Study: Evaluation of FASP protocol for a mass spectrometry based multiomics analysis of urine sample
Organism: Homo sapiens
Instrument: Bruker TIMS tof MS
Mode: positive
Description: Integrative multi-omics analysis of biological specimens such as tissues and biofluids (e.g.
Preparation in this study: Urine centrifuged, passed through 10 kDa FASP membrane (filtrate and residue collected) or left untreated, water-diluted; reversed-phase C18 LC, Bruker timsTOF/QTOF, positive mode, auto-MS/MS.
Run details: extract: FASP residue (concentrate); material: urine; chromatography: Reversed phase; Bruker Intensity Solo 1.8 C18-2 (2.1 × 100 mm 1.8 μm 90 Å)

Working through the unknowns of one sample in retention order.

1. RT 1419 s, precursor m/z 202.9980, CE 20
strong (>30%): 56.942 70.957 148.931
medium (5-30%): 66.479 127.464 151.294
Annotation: Likely inorganic or metal-containing ion. This scan alone may not settle the call.

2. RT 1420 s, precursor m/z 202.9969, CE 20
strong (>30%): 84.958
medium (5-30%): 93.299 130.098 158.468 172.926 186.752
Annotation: Likely inorganic or metal-containing ion. This scan alone may not settle the call.

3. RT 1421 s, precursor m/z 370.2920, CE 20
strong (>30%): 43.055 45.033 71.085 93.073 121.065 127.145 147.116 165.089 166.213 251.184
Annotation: Small ions: 147.116 C11H15+, 121.065 C8H9O+, 71.085 C5H11+, 45.033 C2H5O+, 43.055 C3H7+. No formula scored well. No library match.

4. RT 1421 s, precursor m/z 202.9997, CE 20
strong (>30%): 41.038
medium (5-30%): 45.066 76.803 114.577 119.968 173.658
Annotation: Likely inorganic or metal-containing ion. This scan alone may not settle the call.

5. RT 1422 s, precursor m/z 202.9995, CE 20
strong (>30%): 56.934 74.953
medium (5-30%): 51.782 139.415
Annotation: Likely inorganic or metal-containing ion. This scan alone may not settle the call.

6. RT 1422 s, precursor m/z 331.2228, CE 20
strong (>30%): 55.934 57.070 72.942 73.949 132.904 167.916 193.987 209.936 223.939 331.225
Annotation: Small ions: 57.070 C4H9+. No formula scored well. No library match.

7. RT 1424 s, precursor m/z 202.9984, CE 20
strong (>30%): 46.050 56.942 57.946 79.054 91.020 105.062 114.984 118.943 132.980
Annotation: Likely inorganic or metal-containing ion. This scan alone may not settle the call.

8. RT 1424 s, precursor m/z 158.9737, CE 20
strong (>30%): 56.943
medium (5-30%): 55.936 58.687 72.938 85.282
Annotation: Likely inorganic or metal-containing ion.

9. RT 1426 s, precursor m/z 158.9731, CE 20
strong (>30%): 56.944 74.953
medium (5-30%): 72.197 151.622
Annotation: Likely inorganic or metal-containing ion. This scan alone may not settle the call.

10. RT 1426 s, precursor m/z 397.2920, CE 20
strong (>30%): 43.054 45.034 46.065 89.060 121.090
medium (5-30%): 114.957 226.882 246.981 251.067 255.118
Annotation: Small ions: 89.060 C4H9O2+, 46.065 C2H8N+, 43.054 C3H7+. No formula scored well. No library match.

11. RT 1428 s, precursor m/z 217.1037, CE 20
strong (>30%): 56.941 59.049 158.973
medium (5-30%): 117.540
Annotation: Likely inorganic or metal-containing ion. This scan alone may not settle the call.

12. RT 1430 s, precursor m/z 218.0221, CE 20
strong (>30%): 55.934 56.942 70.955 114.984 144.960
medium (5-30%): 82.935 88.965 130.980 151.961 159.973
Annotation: Likely inorganic or metal-containing ion.

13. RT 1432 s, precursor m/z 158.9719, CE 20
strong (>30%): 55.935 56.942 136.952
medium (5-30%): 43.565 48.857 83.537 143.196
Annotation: Likely inorganic or metal-containing ion. This scan alone may not settle the call.

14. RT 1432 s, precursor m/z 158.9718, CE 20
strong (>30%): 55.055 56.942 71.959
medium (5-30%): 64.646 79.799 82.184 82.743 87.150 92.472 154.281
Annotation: Likely inorganic or metal-containing ion. This scan alone may not settle the call.

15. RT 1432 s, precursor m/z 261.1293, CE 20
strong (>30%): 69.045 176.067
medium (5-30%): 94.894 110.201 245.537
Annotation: The ion is C10H22NaO6+. This ion alone may not settle the call. Much of the strong signal is not assigned to this ion.

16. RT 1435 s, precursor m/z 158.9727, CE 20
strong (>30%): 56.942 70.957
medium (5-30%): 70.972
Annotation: Probably not a sample metabolite as such: iron adduct ion, FeC4H7O3+. This scan alone may not settle the call.

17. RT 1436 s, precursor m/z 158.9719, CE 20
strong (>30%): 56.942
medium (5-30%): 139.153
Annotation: Likely inorganic or metal-containing ion. This scan alone may not settle the call.

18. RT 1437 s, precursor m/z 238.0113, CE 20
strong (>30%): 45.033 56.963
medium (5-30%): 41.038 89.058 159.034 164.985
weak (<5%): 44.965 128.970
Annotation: Small ions: 45.033 C2H5O+, 41.038 C3H5+. No formula scored well. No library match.

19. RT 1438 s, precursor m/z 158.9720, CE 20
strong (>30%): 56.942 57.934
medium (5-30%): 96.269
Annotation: Probably not a sample metabolite as such: iron adduct ion, FeC4H7O3+. This scan alone may not settle the call.

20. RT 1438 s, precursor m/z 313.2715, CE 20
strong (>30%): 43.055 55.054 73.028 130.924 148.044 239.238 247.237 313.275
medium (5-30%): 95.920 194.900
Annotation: Small ions: 73.028 C3H5O2+, 55.054 C4H7+. No formula scored well. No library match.

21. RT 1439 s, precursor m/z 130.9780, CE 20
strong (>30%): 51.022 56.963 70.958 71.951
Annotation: Likely inorganic or metal-containing ion.

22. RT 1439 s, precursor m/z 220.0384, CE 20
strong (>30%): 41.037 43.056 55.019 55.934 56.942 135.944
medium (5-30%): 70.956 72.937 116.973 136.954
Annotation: Likely inorganic or metal-containing ion.

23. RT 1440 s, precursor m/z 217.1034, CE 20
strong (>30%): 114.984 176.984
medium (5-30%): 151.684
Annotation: Likely inorganic or metal-containing ion. This scan alone may not settle the call.

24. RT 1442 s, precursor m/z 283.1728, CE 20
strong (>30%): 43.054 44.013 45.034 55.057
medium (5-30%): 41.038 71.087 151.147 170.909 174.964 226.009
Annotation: Small ions: 45.034 C2H5O+, 43.054 C3H7+, 41.038 C3H5+. No formula scored well. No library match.

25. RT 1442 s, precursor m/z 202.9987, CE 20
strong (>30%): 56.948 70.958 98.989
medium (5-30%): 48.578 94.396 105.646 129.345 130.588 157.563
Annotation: Likely inorganic or metal-containing ion. This scan alone may not settle the call.

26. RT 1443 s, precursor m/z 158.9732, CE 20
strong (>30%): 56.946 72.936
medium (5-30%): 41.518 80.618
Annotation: Likely inorganic or metal-containing ion.

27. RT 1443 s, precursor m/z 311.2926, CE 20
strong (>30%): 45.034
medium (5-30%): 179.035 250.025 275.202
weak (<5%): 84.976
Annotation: Ion formula probably C20H39O2+.
Annotated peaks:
45.034 C2H5O+

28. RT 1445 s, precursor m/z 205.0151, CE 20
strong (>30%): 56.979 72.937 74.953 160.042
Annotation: Likely inorganic or metal-containing ion.

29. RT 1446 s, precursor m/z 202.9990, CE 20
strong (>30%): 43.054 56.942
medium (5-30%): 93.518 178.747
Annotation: Likely inorganic or metal-containing ion. This scan alone may not settle the call.

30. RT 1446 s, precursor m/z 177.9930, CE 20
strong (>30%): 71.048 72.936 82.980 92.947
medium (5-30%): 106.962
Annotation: Likely inorganic or metal-containing ion.

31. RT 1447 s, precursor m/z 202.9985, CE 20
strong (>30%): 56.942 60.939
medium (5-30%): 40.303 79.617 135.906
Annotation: Likely inorganic or metal-containing ion. This scan alone may not settle the call.

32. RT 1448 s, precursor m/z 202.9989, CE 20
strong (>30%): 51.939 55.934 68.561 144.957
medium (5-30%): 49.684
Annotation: Likely inorganic or metal-containing ion. This scan alone may not settle the call.

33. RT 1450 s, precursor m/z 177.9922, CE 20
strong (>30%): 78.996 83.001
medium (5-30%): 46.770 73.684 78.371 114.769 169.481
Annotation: Likely inorganic or metal-containing ion. This scan alone may not settle the call.

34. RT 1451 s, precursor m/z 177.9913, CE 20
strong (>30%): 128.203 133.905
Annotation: Likely inorganic or metal-containing ion. This scan alone may not settle the call.
